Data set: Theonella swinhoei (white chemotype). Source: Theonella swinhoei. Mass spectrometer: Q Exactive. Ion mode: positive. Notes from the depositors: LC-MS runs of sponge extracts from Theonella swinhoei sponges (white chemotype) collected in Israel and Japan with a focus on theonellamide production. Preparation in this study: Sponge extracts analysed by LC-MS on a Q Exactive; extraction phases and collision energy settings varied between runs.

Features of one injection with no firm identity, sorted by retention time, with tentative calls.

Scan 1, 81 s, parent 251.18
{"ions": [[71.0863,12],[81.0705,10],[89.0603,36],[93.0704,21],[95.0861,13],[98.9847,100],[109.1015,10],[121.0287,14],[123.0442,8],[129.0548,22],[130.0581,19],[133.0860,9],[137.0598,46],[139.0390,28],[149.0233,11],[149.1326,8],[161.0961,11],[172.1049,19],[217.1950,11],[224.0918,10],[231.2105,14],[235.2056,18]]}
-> Low-mass fragments fit 95.0861 C7H11+, 93.0704 C7H9+, 89.0603 C4H9O2+, 81.0705 C6H9+, 71.0863 C5H11+. Commonly read as 89.0603 (polyethylene glycol unit), though other structures fit.

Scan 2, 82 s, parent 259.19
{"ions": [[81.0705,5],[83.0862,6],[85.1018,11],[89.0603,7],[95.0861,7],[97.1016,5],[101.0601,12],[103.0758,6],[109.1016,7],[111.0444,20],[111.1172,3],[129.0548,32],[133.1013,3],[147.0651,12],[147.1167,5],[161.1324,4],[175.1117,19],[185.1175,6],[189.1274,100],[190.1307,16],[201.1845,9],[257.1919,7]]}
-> Low-mass fragments fit 129.0548 C6H9O3+, 109.1016 C8H13+, 103.0758 C5H11O2+, 101.0601 C5H9O2+, 95.0861 C7H11+, 89.0603 C4H9O2+, 85.1018 C6H13+, 83.0862 C6H11+.

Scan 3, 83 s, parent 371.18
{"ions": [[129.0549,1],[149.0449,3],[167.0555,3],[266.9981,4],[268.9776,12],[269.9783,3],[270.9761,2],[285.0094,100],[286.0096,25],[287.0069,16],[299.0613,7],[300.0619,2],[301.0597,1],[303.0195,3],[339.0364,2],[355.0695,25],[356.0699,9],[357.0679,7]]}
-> Likely siloxane background ion. Confidence 0.95.

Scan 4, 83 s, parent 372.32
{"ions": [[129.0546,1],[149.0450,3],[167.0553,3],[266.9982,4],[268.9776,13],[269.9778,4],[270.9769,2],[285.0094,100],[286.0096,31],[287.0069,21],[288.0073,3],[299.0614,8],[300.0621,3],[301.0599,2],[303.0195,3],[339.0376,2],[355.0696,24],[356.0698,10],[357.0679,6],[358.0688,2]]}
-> Likely siloxane background ion. Confidence 0.95.

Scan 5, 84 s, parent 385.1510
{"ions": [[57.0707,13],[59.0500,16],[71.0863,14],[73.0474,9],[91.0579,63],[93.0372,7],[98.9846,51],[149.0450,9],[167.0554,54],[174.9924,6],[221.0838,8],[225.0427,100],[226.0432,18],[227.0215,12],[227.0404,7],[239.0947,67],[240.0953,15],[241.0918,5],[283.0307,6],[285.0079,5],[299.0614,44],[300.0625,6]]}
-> Likely siloxane background ion. Confidence 0.95.

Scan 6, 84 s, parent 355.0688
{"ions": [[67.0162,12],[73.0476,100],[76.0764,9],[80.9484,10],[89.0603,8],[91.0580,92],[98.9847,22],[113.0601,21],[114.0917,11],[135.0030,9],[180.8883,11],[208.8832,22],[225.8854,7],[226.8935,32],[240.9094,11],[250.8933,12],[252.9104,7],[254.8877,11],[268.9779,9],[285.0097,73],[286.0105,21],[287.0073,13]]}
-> Low-mass fragments fit 114.0917 C6H12NO+, 113.0601 C6H9O2+, 89.0603 C4H9O2+, 76.0764 C3H10NO+.

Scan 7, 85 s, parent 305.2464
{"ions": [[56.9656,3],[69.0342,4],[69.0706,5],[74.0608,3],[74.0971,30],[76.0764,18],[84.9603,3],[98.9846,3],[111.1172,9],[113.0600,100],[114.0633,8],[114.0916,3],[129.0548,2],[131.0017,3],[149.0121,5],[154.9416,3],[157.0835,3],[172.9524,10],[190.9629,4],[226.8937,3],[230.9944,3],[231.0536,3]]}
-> Low-mass fragments fit 113.0600 C6H9O2+, 111.1172 C8H15+, 76.0764 C3H10NO+, 74.0971 C4H12N+, 69.0706 C5H9+.

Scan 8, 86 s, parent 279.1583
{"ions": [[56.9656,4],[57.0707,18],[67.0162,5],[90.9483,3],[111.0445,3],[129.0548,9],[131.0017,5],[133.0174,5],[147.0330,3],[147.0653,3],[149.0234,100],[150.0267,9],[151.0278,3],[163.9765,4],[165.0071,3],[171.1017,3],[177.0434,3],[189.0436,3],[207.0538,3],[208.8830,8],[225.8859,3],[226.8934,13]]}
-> Low-mass fragments fit 129.0548 C6H9O3+.

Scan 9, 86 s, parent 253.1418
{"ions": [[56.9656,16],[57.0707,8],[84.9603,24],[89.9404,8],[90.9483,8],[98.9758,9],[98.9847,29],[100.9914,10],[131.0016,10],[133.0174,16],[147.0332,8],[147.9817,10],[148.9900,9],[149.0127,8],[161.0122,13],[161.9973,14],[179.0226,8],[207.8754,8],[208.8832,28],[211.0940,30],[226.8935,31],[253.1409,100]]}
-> Low-mass fragments fit 57.0707 C4H9+.

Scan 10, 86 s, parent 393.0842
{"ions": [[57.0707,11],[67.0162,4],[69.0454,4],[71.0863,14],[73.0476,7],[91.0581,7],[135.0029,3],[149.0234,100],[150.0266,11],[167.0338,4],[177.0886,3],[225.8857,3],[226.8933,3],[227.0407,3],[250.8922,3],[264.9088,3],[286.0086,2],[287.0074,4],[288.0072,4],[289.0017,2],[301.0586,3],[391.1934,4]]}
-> Low-mass fragments fit 71.0863 C5H11+, 57.0707 C4H9+.

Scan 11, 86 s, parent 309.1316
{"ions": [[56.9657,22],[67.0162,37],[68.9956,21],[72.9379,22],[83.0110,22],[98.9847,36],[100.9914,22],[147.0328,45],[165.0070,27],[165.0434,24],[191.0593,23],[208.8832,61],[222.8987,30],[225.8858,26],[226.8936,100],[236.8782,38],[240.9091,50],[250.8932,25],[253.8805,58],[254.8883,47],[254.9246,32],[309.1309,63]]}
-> Not annotated.

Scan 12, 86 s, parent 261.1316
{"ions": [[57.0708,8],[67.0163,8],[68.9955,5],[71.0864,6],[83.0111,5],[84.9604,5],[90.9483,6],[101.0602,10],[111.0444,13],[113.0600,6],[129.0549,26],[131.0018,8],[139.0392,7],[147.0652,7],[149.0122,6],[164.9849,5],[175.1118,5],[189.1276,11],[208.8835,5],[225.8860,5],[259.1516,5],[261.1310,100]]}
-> Low-mass fragments fit 129.0549 C6H9O3+, 113.0600 C6H9O2+, 71.0864 C5H11+.

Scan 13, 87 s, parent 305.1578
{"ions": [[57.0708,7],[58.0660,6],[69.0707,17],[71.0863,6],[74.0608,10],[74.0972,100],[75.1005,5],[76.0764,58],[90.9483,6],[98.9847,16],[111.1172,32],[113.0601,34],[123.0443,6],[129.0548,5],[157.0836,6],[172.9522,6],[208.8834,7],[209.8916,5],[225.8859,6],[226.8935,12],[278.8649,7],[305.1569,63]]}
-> Low-mass fragments fit 129.0548 C6H9O3+, 123.0443 C7H7O2+, 113.0601 C6H9O2+, 111.1172 C8H15+, 76.0764 C3H10NO+, 74.0972 C4H12N+, 74.0608 C3H8NO+, 71.0863 C5H11+, 69.0707 C5H9+, 58.0660 C3H8N+.

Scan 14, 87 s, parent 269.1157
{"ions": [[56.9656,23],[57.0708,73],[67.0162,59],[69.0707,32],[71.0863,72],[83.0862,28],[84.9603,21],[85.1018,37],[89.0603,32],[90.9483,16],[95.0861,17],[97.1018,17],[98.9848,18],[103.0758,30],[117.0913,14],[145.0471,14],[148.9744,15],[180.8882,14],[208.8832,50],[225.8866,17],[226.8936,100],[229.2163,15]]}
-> Low-mass fragments fit 117.0913 C6H13O2+, 103.0758 C5H11O2+, 97.1018 C7H13+, 95.0861 C7H11+, 89.0603 C4H9O2+, 85.1018 C6H13+, 83.0862 C6H11+, 71.0863 C5H11+, 69.0707 C5H9+. Commonly read as 89.0603 (polyethylene glycol unit), though other structures fit.

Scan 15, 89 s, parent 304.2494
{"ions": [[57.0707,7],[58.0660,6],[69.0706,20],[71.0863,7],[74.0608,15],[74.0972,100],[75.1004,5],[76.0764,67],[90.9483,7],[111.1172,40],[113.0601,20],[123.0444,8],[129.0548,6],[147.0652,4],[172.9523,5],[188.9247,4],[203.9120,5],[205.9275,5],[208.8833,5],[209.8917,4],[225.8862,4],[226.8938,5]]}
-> Low-mass fragments fit 111.1172 C8H15+, 76.0764 C3H10NO+, 74.0972 C4H12N+, 74.0608 C3H8NO+, 71.0863 C5H11+, 69.0706 C5H9+, 57.0707 C4H9+.

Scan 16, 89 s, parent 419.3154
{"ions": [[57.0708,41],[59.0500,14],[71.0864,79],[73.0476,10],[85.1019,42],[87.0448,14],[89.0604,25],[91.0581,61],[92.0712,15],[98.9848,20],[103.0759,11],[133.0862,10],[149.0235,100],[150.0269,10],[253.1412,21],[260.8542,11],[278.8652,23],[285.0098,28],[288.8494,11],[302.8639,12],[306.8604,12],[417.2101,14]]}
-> Low-mass fragments fit 133.0862 C6H13O3+, 103.0759 C5H11O2+, 92.0712 C3H10NO2+, 89.0604 C4H9O2+, 87.0448 C4H7O2+, 85.1019 C6H13+, 71.0864 C5H11+. Commonly read as 89.0604 (polyethylene glycol unit), though other structures fit.

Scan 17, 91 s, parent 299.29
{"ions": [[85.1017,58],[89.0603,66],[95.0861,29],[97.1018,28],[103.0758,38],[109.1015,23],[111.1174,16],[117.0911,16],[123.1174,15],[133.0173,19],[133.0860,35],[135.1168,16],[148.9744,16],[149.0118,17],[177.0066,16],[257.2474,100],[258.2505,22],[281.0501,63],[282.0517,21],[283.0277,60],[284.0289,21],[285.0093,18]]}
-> Low-mass fragments fit 97.1018 C7H13+, 95.0861 C7H11+, 89.0603 C4H9O2+, 85.1017 C6H13+. Commonly read as 89.0603 (polyethylene glycol unit), though other structures fit.

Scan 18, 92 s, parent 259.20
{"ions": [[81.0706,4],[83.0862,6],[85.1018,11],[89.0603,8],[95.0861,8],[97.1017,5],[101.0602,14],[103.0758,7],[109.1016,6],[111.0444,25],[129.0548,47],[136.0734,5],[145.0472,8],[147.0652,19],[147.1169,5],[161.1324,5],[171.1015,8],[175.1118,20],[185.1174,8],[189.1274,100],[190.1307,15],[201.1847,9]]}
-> Low-mass fragments fit 129.0548 C6H9O3+, 109.1016 C8H13+.

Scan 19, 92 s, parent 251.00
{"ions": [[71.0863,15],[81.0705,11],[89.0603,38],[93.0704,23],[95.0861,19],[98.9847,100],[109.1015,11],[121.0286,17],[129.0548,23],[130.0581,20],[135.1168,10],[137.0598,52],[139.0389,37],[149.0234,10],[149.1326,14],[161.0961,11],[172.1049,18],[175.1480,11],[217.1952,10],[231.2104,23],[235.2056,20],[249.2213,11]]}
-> Unknown.

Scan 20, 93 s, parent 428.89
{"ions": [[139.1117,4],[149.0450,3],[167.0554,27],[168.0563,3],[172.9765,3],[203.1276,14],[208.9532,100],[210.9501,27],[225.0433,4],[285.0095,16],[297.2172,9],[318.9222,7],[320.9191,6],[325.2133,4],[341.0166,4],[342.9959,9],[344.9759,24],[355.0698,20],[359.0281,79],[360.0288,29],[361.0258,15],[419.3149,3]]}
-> Likely metal adduct ion. Confidence 0.80.

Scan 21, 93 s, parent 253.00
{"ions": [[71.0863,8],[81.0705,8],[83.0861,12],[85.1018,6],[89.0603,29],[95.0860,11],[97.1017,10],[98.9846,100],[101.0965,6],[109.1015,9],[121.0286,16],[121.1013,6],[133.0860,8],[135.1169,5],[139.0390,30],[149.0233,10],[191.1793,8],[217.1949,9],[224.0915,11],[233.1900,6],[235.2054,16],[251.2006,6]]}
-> Unassigned.

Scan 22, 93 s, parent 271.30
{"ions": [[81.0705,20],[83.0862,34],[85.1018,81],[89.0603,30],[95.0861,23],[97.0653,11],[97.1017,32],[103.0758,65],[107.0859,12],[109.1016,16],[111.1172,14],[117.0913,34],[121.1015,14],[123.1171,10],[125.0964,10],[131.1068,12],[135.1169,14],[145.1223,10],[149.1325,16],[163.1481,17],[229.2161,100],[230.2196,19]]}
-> Low-mass fragments fit 85.1018 C6H13+.
